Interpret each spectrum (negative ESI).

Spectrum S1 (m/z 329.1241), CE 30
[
1) m=59.014;h=100 (C2H3O2-)
2) m=87.009;h=27 (C3H3O3-)
3) m=53.084;h=22
4) m=189.187;h=22
5) m=142.054;h=20
]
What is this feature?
Tentative composition C15H21O8-. Estimated probability 0.89. The spectrum may be mixed. Retention time: 27.7 min.

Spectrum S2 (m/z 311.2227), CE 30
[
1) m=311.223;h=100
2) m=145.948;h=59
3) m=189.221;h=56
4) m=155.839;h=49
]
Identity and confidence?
Tentative composition C18H31O4-. A better scan would help confirm this. The spectrum may be mixed. Retention time: 27.5 min.

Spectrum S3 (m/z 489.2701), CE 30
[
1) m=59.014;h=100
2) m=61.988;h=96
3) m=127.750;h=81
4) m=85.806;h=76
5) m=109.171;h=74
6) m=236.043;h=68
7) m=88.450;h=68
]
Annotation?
Tentative composition C24H41O10-. A better scan would help confirm this. Much of the strong signal is not assigned to this ion. The spectrum may be mixed. Retention time: 27.6 min.

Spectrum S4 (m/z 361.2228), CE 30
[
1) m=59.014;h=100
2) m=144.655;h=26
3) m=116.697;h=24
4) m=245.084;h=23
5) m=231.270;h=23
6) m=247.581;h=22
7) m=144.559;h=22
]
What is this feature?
Ion formula C18H33O7-; adduct and structure open. Much of the strong signal is not assigned to this ion. The spectrum may be mixed. Retention time: 27.5 min.

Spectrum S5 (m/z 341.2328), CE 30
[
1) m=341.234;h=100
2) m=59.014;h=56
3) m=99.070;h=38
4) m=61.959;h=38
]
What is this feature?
Tentative composition C19H33O5-. The spectrum may be mixed. Retention time: 27.6 min.

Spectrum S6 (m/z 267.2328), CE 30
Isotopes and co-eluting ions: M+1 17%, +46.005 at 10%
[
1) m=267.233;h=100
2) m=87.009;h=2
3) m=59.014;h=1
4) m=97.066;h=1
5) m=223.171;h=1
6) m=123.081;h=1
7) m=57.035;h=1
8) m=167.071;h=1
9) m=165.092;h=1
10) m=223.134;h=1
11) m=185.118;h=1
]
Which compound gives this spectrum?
C17H31O2-; most likely C17H32O2 as [M-H]-. No structure assigned. Retention time: 27.6 min.

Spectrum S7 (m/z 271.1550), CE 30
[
1) m=87.009;h=100 (C3H3O3-)
2) m=101.926;h=79
3) m=213.149;h=75 (C12H21O3- (loss of C2H2O2))
4) m=59.014;h=69 (C2H3O2-)
5) m=183.104;h=60
6) m=211.916;h=59
]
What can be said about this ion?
Ion formula C14H23O5-; adduct and structure open. A better scan would help confirm this. Estimated probability 0.94. The spectrum may be mixed. Retention time: 27.6 min.

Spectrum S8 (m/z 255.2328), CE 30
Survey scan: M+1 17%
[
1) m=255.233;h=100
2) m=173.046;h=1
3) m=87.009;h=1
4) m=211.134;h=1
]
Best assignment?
Tentative composition C16H31O2-. Retention time: 27.7 min.

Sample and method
Sample origin: Caenorhabditis elegans
Acquired on: Thermo Orbitrap ID-X Tribrid
Genotype: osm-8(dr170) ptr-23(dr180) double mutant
Material: whole worms (day 1 adults)
Method: negative mode lipidomics, C18
Time: day 1 adult
Medium: NGM plates with OP50, 51 mM NaCl
Sample: sample source: C.Elegans tissue
Data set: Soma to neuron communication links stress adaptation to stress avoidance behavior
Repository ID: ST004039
